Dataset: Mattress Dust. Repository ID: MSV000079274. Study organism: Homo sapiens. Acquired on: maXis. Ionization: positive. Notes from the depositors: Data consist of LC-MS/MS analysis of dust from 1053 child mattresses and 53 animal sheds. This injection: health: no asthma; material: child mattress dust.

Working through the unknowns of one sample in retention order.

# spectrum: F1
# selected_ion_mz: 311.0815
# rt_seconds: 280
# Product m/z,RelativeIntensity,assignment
92.050,9.3,C6H6N+ (*c1ccc(N)cc1)
108.044,44.0,C6H6NO+
109.048,4.4,
141.053,7.9,
154.060,16.9,C6H8N3O2+ (*Nc1cc(OC)nc(OC)n1)
155.069,11.0,C8H11O3+
156.011,36.8,C6H6NO2S+ (*S(=O)(=O)c1ccc(N)cc1)
156.077,100.0,C6H10N3O2+ (*Nc1cc(OC)nc(OC)n1)
157.079,7.2,
173.059,9.1,
218.024,11.4,C6H8N3O4S+ (*S(=O)(=O)Nc1cc(OC)nc(OC)n1)
230.078,6.2,
245.102,15.6,C12H13N4O2+ (loss of H2O2S)
311.081,17.8,C12H15N4O4S+ precursor
Call: Likely Sulfadimethoxine, COc1cc(NS(=O)(=O)c2ccc(N)cc2)nc(OC)n1 (C12H14N4O4S, [M+H]+). Class: Benzene and substituted derivatives. (p = 0.78).
Structure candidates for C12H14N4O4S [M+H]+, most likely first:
  Sulfadimethoxine, COc1cc(NS(=O)(=O)c2ccc(N)cc2)nc(OC)n1 (0.78)
  sulphamoprine, COc1cc(OC)nc(NS(=O)(=O)c2ccc(N)cc2)n1 (0.09)
  Sulfadoxine, COc1ncnc(NS(=O)(=O)c2ccc(N)cc2)c1OC (0.05)
  not listed (0.08)

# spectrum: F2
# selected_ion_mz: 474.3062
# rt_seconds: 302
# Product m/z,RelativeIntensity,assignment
171.095,4.4,
215.127,100.0,C11H19O4+
216.133,17.3,
474.303,15.6,C24H44NO8+ precursor
Call: Ion formula probably C24H44NO8+. (p = 0.57)

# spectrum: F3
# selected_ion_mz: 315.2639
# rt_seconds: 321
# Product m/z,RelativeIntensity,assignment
155.142,16.0,C10H19O+
212.200,100.0,C13H26NO+
213.203,15.4,
Call: Tentatively 2-[3-(decanoylamino)propyl-dimethylazaniumyl]acetate, CCCCCCCCCC(=O)NCCC[N+](C)(C)CC(=O)[O-] (C17H34N2O3, [M+H]+). (p = 0.54).
Structure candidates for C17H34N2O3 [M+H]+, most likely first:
  2-[3-(decanoylamino)propyl-dimethylazaniumyl]acetate, CCCCCCCCCC(=O)NCCC[N+](C)(C)CC(=O)[O-] (0.54)
  not listed (0.46)

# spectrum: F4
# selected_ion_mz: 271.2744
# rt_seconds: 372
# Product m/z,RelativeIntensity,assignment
115.056,5.0,
143.048,4.3,
183.173,10.5,C12H23O+ (loss of C4H12N2)
240.232,100.0,C15H30NO+ (loss of CH5N)
241.234,17.4,
242.235,5.5,
254.249,15.2,C16H32NO+ (loss of NH3)
255.251,7.5,
Call: Ion C16H35N2O+, likely [M+H]+ of C16H34N2O; structure open. (p = 0.99).
Structure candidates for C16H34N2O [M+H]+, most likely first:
  N-[3-(methylamino)propyl]dodecanamide, CCCCCCCCCCCC(=O)NCCCNC (0.30)
  N-(3-aminopropyl)-N-methyldodecanamide, CCCCCCCCCCCC(=O)N(C)CCCN (0.07)
  not listed (0.63)

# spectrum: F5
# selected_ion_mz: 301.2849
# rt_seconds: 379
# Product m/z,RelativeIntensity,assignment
123.119,4.3,
183.173,9.2,C12H23O+
213.185,12.6,C13H25O2+ (loss of C4H12N2)
240.232,100.0,C15H30NO+ (loss of C2H7NO)
241.236,15.3,
Call: [M+H]+ of C17H36N2O2; probably lauramidopropyl dimethylamine oxide, CCCCCCCCCCCC(=O)NCCC[N+](C)(C)[O-] or a near isomer. (p = 0.75).
Structure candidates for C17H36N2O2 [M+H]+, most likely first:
  lauramidopropyl dimethylamine oxide, CCCCCCCCCCCC(=O)NCCC[N+](C)(C)[O-] (0.75)
  not listed (0.25)

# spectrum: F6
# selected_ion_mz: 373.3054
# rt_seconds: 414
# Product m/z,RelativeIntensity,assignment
211.205,5.3,C14H27O+
253.216,26.1,C16H29O2+
254.246,25.7,C16H32NO+
255.253,11.9,
268.263,100.0,C17H34NO+
269.266,28.9,
275.149,8.6,
Call: [M+H]+ of C20H40N2O4; probably CCCCCCCCCCCCCC(=O)NCCN(CCO)CC(=O)O or a near isomer. Class: Carboxylic acids and derivatives. A better scan would help confirm this. (p = 0.76).
Structure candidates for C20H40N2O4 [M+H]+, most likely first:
  CCCCCCCCCCCCCC(=O)NCCN(CCO)CC(=O)O (0.76)
  not listed (0.24)

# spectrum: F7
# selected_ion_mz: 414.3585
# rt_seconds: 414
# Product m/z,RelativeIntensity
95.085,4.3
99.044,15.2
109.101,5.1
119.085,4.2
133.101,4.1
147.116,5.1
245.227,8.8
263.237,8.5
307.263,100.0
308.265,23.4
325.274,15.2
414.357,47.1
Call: Ion formula probably C24H48NO4+. Some main peaks are unassigned, so the spectrum may be mixed.

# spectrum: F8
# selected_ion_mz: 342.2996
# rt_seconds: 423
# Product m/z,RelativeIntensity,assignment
109.103,5.5,
135.119,5.2,
253.216,100.0,C16H29O2+ (loss of C4H11NO)
254.220,13.7,
255.215,5.4,
342.296,8.6,
Call: Ion formula probably C20H40NO3+. (p = 0.77)

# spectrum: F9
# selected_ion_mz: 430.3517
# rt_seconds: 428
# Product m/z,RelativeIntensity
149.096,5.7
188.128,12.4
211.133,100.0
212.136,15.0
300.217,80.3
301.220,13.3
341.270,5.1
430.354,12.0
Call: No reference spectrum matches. Formula candidates: C24H48NO5+ (score 0.46, explains 66%).

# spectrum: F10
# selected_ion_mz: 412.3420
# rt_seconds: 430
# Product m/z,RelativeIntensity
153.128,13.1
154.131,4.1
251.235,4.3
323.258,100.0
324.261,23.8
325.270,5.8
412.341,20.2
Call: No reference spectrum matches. Formula candidates: C24H46NO4+ (score 0.68, explains 72%). Top candidate: [M+H]+ of C24H45NO4. Under C24H46NO4+: peaks explained: 325.270 C20H37O3+, 323.258 C20H35O3+, 251.235 C17H31O+, 153.128 C10H17O+.

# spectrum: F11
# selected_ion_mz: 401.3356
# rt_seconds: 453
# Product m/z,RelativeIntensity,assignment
255.224,4.1,
282.279,100.0,C18H36NO+
283.283,22.0,
Call: Ion formula probably C22H45N2O4+. (p = 0.54).
Structure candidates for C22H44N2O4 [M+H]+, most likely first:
  CCCCCCCCCCCCCCCC(=O)NCCN(CCO)CC(=O)O (0.43)
  not listed (0.57)

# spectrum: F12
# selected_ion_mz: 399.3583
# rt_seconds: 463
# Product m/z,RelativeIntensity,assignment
296.295,100.0,C19H38NO+
297.298,22.2,
Call: [M+H]+ of C23H46N2O3; probably pendecamaine, CCCCCCCCCCCCCCCC(=O)NCCC[N+](C)(C)CC(=O)[O-] or a near isomer. Class: Carboxylic acids and derivatives. (p = 0.80).
Structure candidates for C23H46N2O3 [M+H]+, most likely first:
  pendecamaine, CCCCCCCCCCCCCCCC(=O)NCCC[N+](C)(C)CC(=O)[O-] (0.80)
  not listed (0.20)

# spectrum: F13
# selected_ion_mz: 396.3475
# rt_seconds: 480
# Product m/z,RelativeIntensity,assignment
95.086,4.9,C7H11+
307.263,100.0,C20H35O2+ (loss of C4H11NO)
308.266,23.2,
396.345,12.6,C24H46NO3+ precursor
Call: Ion formula probably C24H46NO3+. (p = 0.63).
Structure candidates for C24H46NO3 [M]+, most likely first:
  CCCCCC=CCC=CCCCCCCCC(=O)OCC[N+](C)(C)CCO (in silico) (0.16)
  not listed (0.84)

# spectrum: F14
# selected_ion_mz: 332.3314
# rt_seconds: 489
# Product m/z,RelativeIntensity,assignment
103.054,4.2,C8H7+
117.069,7.4,C9H9+
119.086,100.0,C9H11+
120.090,9.1,
212.237,21.0,C14H30N+
332.332,10.7,C23H42N+ precursor
Call: Tentatively dodecyl-[(4-ethylphenyl)methyl]-dimethylazanium, CCCCCCCCCCCC[N+](C)(C)Cc1ccc(CC)cc1 or a related isomer (C23H42N, [M]+). (p = 0.59).
Structure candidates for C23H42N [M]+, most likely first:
  dodecyl-[(4-ethylphenyl)methyl]-dimethylazanium, CCCCCCCCCCCC[N+](C)(C)Cc1ccc(CC)cc1 (0.59)
  not listed (0.41)

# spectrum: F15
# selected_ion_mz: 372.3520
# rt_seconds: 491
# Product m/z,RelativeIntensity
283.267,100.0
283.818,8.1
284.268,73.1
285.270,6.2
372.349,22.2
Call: The ion is C22H46NO3+. Some main peaks are unassigned, so the spectrum may be mixed.
